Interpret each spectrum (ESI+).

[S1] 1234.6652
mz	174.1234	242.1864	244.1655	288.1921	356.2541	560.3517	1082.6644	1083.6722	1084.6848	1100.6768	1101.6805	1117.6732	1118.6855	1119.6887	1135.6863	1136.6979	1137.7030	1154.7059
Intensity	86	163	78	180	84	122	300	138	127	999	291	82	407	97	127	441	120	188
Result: Ion formula probably C63H100N3O19S+. Confidence 0.78. Elutes at 5.1 min.
Fragment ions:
1154.7059 C63H100N3O16+
1136.6979 C63H98N3O15+
1135.6863 C60H99N2O18+
1118.6855 C60H98N2O17+•
356.2541 C18H34N3O4+
288.1921 C13H26N3O4+
244.1655 C11H22N3O3+
242.1864 C12H24N3O2+
174.1234 C7H16N3O2+

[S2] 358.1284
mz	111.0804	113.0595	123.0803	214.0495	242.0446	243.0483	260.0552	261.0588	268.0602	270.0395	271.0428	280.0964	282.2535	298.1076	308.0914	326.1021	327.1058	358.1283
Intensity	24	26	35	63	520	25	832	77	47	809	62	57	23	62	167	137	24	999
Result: C19H20NO6+; most likely C19H19NO6 as [M+H]+. No structure assigned. Confidence 0.75. Elutes at 5.2 min.
Fragment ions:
358.1283 C19H20NO6+ precursor
326.1021 C18H16NO5+
308.0914 C18H14NO4+
298.1076 C17H16NO4+
280.0964 C17H14NO3+
270.0395 C14H8NO5+
268.0602 C15H10NO4+
260.0552 C13H10NO5+
242.0446 C13H8NO4+
214.0495 C12H8NO3+
123.0803 C8H11O+

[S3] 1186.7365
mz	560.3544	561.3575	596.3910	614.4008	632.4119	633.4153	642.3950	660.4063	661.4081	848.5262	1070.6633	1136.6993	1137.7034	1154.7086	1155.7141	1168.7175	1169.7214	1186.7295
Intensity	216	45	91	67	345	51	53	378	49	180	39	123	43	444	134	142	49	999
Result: Precursor loses CH4O to 1154.7086. Elutes at 5.2 min.

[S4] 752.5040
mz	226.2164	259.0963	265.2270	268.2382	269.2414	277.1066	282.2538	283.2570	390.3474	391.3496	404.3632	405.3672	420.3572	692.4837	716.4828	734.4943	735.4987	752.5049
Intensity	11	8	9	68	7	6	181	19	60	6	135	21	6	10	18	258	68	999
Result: Precursor loses H2O to 734.4943. Elutes at 5.3 min.

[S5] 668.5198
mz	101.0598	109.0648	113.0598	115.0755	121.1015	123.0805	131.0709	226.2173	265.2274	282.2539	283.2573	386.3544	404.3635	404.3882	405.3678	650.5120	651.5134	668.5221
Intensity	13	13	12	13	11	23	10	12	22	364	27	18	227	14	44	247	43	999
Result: Candidate ion formulas, none certain: C37H70N3O7+ (score 0.52, explains 82%). Top candidate: [M+H]+ of C37H69N3O7. Assuming C37H70N3O7+: fragments: 650.5120 C37H68N3O6+, 404.3635 C25H46N3O+, 282.2539 C16H32N3O+, 265.2274 C16H29N2O+, 123.0805 C8H11O+. Elutes at 5.4 min.

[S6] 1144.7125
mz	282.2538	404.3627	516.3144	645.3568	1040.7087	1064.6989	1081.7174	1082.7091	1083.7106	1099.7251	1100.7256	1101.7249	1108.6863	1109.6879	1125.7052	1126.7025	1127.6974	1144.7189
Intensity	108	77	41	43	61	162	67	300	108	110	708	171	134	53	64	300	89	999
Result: Precursor loses H2O to 1126.7025, CO2 to 1100.7256. Elutes at 5.5 min.

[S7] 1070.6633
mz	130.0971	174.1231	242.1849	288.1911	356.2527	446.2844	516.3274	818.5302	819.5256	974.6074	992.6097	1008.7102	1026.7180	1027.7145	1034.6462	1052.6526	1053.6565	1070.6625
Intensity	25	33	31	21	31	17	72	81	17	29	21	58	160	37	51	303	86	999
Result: Precursor loses H2O to 1052.6526. Low-mass fragments fit 174.1231 C7H16N3O2+, 130.0971 C5H12N3O+. Elutes at 5.7 min.

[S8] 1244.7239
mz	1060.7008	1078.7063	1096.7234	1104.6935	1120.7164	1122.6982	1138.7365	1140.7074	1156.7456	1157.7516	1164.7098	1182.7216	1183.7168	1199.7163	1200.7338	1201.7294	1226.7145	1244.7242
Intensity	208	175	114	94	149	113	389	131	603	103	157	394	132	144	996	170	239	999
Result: Precursor loses H2O to 1226.7145, CO2 to 1200.7338. Elutes at 5.7 min.

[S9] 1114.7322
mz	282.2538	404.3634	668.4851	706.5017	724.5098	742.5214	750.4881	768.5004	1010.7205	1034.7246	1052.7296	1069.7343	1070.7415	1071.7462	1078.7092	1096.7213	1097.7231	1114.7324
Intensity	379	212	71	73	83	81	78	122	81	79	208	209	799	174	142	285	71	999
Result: Precursor loses H2O to 1096.7213, 2 H2O to 1078.7092, CO2 to 1070.7415. Elutes at 5.8 min.

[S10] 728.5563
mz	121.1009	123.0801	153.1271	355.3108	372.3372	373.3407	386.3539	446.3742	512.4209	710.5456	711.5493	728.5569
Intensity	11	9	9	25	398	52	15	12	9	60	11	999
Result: Precursor loses H2O to 710.5456. Candidate ion formulas, none certain: C43H74N3O6+ (score 0.38, explains 95%). Elutes at 5.8 min.

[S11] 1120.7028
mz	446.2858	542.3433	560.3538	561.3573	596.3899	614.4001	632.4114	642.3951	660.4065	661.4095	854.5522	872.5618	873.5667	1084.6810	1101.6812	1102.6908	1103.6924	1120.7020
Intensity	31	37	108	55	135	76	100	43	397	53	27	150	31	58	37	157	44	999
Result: Precursor loses H2O to 1102.6908, 2 H2O to 1084.6810. Elutes at 6.0 min.

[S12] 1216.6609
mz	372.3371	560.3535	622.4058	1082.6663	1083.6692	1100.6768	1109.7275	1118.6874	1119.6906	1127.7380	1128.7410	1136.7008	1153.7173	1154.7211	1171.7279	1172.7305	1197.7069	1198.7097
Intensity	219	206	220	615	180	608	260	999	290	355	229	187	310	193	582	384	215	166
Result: Precursor loses H3PO4 to 1118.6874. Elutes at 6.0 min.

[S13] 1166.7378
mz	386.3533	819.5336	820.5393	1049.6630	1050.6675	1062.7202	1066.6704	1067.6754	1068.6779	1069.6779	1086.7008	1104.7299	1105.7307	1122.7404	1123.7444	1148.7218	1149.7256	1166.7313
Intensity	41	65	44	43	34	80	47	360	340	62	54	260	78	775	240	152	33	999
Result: Ion formula probably C66H104NO16+. This scan alone may not settle the call. Confidence 0.71. Elutes at 6.0 min.
Fragment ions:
1166.7313 C66H104NO16+ precursor
1148.7218 C66H102NO15+
1122.7404 C65H104NO14+
1068.6779 C64H94NO12+
820.5393 C42H78NO14+
Possible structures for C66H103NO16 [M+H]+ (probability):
Linearmycin B, CC(=CC=CC=CC=CC=CCCC=CC(C)C(O)C(C)C(O)C=CC=CC=CC=CC=CCC(O)C(C)C(=O)CC(O)CC(O)CC(O)C=CCC(O)CC(O)CC(O)CC(O)C=CCC(O)C=CCC(O)CC(O)CCCN)C(=O)O (24%)
not listed (76%)

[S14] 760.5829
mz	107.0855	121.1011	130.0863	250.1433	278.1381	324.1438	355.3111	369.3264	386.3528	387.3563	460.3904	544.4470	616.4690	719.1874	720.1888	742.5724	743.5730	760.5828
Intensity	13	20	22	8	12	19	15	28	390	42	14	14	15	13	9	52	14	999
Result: Precursor loses H2O to 742.5724. Low-mass fragments fit 130.0863 C6H12NO2+, 121.1011 C9H13+. Elutes at 6.1 min.

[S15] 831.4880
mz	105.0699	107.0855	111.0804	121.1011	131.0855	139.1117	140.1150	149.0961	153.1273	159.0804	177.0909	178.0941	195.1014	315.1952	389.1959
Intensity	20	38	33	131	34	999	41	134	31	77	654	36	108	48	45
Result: Low-mass fragments fit 149.0961 C10H13O+, 139.1117 C9H15O+, 121.1011 C9H13+. Elutes at 6.5 min.

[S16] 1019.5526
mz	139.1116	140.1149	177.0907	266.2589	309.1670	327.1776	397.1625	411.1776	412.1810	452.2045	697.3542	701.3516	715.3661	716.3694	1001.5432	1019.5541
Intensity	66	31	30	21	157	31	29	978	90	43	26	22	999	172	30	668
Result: Tentatively CC1C=CC=CC(=O)OC(C(C)C(O)C(C)C2(O)CC(OC3CC(O)C(O)C(C)O3)C(C)C(C)O2)C(C)C=CC=CC(=O)OC1C(C)C(O)C(C)C1(O)CC(OC2CC(O)C(O)C(C)O2)C(C)C(C)O1 (C52H84O18, [M+Na]+). Class: Organooxygen compounds. Confidence 0.60. Elutes at 6.5 min.
Fragment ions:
1019.5541 C52H84NaO18+ precursor
411.1776 C22H28NaO6+
309.1670 C15H26NaO5+
139.1116 C9H15O+
Possible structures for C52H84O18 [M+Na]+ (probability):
CC1C=CC=CC(=O)OC(C(C)C(O)C(C)C2(O)CC(OC3CC(O)C(O)C(C)O3)C(C)C(C)O2)C(C)C=CC=CC(=O)OC1C(C)C(O)C(C)C1(O)CC(OC2CC(O)C(O)C(C)O2)C(C)C(C)O1 (60%)
not listed (40%)

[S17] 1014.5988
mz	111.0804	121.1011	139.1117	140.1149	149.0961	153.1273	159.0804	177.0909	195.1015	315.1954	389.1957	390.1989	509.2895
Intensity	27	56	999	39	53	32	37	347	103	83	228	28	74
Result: [M+NH4]+ of C52H84O18; a weak lead is CC1C=CC=CC(=O)OC(C(C)C(O)C(C)C2(O)CC(OC3CC(O)C(O)C(C)O3)C(C)C(C)O2)C(C)C=CC=CC(=O)OC1C(C)C(O)C(C)C1(O)CC(OC2CC(O)C(O)C(C)O2)C(C)C(C)O1 or something close to it. Confidence 0.51. Elutes at 6.5 min.
Fragment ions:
509.2895 C31H41O6+
389.1957 C22H29O6+
315.1954 C20H27O3+
195.1015 C11H15O3+
177.0909 C11H13O2+
149.0961 C10H13O+
139.1117 C9H15O+
121.1011 C9H13+
Possible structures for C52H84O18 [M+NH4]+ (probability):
CC1C=CC=CC(=O)OC(C(C)C(O)C(C)C2(O)CC(OC3CC(O)C(O)C(C)O3)C(C)C(C)O2)C(C)C=CC=CC(=O)OC1C(C)C(O)C(C)C1(O)CC(OC2CC(O)C(O)C(C)O2)C(C)C(C)O1 (35%)
not listed (65%)

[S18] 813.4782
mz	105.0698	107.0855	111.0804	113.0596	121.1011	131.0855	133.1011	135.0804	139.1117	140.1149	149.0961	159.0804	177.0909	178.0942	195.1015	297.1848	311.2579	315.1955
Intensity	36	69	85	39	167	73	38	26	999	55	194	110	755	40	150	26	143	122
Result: Ion formula probably C46H69O12+. Confidence 0.60. Elutes at 6.5 min.
Fragment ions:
315.1955 C20H27O3+
311.2579 C19H35O3+
195.1015 C11H15O3+
177.0909 C11H13O2+
159.0804 C11H11O+
149.0961 C10H13O+
139.1117 C9H15O+
131.0855 C10H11+
121.1011 C9H13+
111.0804 C7H11O+
107.0855 C8H11+

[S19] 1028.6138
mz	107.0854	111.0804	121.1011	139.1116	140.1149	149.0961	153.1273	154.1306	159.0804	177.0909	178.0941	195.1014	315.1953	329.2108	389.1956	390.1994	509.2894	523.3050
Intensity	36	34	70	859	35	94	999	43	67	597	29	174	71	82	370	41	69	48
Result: [M+NH4]+ of C53H86O18; a weak lead is Efomycin G, CCC1C(C)OC(O)(C(C)C(O)C(C)C2OC(=O)C=CC=CC(C)C(C(C)C(O)C(C)C3(O)CC(OC4CC(O)C(O)C(C)O4)C(C)C(C)O3)OC(=O)C=CC=CC2C)CC1OC1CC(O)C(O)C(C)O1 or something close to it. Class: Macrolides and analogues. Confidence 0.52. Elutes at 6.6 min.
Fragment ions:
509.2894 C31H41O6+
389.1956 C22H29O6+
329.2108 C21H29O3+
315.1953 C20H27O3+
195.1014 C11H15O3+
177.0909 C11H13O2+
159.0804 C11H11O+
153.1273 C10H17O+
149.0961 C10H13O+
139.1116 C9H15O+
121.1011 C9H13+
Possible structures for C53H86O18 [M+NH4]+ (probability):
Efomycin G, CCC1C(C)OC(O)(C(C)C(O)C(C)C2OC(=O)C=CC=CC(C)C(C(C)C(O)C(C)C3(O)CC(OC4CC(O)C(O)C(C)O4)C(C)C(C)O3)OC(=O)C=CC=CC2C)CC1OC1CC(O)C(O)C(C)O1 (26%)
CCC1C(C)OC(O)(C(C)C(O)C(C)C2OC(=O)C=CC=CC(C)C(C(C)C(O)C(C)C3(O)CC(OC4CC(O)C(O)C(C)O4)C(CC)C(C)O3)OC(=O)C=CC=CC2C)CC1OC1CC(O)C(O)CO1 (5%)
not listed (69%)

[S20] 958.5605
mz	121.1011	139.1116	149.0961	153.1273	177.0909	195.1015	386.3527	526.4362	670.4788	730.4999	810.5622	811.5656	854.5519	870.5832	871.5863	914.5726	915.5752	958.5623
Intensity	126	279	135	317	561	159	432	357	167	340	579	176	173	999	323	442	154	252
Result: Precursor loses CO2 to 914.5726. Low-mass fragments fit 153.1273 C10H17O+, 149.0961 C10H13O+, 139.1116 C9H15O+, 121.1011 C9H13+. Elutes at 6.7 min.

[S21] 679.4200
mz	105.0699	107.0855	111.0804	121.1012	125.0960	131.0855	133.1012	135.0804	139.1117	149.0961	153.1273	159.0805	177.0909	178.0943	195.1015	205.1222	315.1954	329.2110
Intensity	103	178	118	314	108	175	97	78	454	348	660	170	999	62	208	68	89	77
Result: Candidate ion formulas, none certain: C41H59O8+ (score 0.76, explains 97%). Top candidate: [M+H]+ of C41H58O8. Assuming C41H59O8+: fragment formulas: 329.2110 C21H29O3+, 315.1954 C20H27O3+, 205.1222 C13H17O2+, 195.1015 C11H15O3+, 177.0909 C11H13O2+, 159.0805 C11H11O+, 153.1273 C10H17O+, 149.0961 C10H13O+, 139.1117 C9H15O+, 135.0804 C9H11O+, 133.1012 C10H13+, 131.0855 C10H11+, 125.0960 C8H13O+, 121.1012 C9H13+, 111.0804 C7H11O+, 107.0855 C8H11+, 105.0699 C8H9+. Elutes at 6.7 min.

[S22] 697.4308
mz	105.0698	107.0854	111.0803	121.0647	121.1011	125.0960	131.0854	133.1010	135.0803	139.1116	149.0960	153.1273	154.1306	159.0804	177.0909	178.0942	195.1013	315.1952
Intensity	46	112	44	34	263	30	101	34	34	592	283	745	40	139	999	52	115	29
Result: Candidate ion formulas, none certain: C41H61O9+ (score 0.70, explains 92%). Top candidate: [M+H]+ of C41H60O9. Assuming C41H61O9+: fragments: 195.1013 C11H15O3+, 177.0909 C11H13O2+, 159.0804 C11H11O+, 153.1273 C10H17O+, 149.0960 C10H13O+, 139.1116 C9H15O+, 131.0854 C10H11+, 121.1011 C9H13+, 111.0803 C7H11O+, 107.0854 C8H11+, 105.0698 C8H9+. Elutes at 6.7 min.

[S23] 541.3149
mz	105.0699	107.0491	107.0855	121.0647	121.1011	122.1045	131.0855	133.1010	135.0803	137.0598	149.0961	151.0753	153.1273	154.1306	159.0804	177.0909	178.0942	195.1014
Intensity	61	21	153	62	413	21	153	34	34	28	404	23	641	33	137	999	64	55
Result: Ion formula probably C32H45O7+. Confidence 0.86. Elutes at 6.7 min.
Fragment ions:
195.1014 C11H15O3+
177.0909 C11H13O2+
159.0804 C11H11O+
153.1273 C10H17O+
149.0961 C10H13O+
131.0855 C10H11+
121.1011 C9H13+
121.0647 C8H9O+
107.0855 C8H11+
105.0699 C8H9+

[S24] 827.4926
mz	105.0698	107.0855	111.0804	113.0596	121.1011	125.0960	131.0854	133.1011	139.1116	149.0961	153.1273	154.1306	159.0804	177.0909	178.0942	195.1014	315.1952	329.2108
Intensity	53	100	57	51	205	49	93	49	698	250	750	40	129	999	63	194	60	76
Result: Ion formula probably C47H71O12+. Another ion of the same compound would help confirm this. Confidence 0.71. Elutes at 6.8 min.
Fragment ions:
329.2108 C21H29O3+
315.1952 C20H27O3+
195.1014 C11H15O3+
177.0909 C11H13O2+
159.0804 C11H11O+
153.1273 C10H17O+
149.0961 C10H13O+
139.1116 C9H15O+
133.1011 C10H13+
131.0854 C10H11+
125.0960 C8H13O+
121.1011 C9H13+
113.0596 C6H9O2+
111.0804 C7H11O+
107.0855 C8H11+
105.0698 C8H9+

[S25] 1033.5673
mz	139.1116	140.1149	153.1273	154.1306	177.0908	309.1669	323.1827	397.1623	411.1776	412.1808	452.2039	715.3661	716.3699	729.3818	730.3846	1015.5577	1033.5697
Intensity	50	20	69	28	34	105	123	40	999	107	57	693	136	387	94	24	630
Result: [M+Na]+ of C53H86O18; a weak lead is Efomycin G, CCC1C(C)OC(O)(C(C)C(O)C(C)C2OC(=O)C=CC=CC(C)C(C(C)C(O)C(C)C3(O)CC(OC4CC(O)C(O)C(C)O4)C(C)C(C)O3)OC(=O)C=CC=CC2C)CC1OC1CC(O)C(O)C(C)O1 or something close to it. Class: Macrolides and analogues. Confidence 0.52. Elutes at 6.8 min.
Fragment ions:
1033.5697 C53H86NaO18+ precursor
411.1776 C22H28NaO6+
397.1623 C21H26NaO6+
323.1827 C16H28NaO5+
309.1669 C15H26NaO5+
153.1273 C10H17O+
139.1116 C9H15O+
Possible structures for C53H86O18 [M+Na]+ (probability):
Efomycin G, CCC1C(C)OC(O)(C(C)C(O)C(C)C2OC(=O)C=CC=CC(C)C(C(C)C(O)C(C)C3(O)CC(OC4CC(O)C(O)C(C)O4)C(C)C(C)O3)OC(=O)C=CC=CC2C)CC1OC1CC(O)C(O)C(C)O1 (18%)
CCC1C(C)OC(O)(C(C)C(O)C(C)C2OC(=O)C=CC=CC(C)C(C(C)C(O)C(C)C3(O)CC(OC4CC(O)C(O)C(C)O4)C(CC)C(C)O3)OC(=O)C=CC=CC2C)CC1OC1CC(O)C(O)CO1 (6%)
not listed (76%)

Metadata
Species: Streptomyces sp.
MS platform: Q Exactive
Material: culture extract
Time: 14 days
Extract: methanol
Medium: ISP-2 agar
Method: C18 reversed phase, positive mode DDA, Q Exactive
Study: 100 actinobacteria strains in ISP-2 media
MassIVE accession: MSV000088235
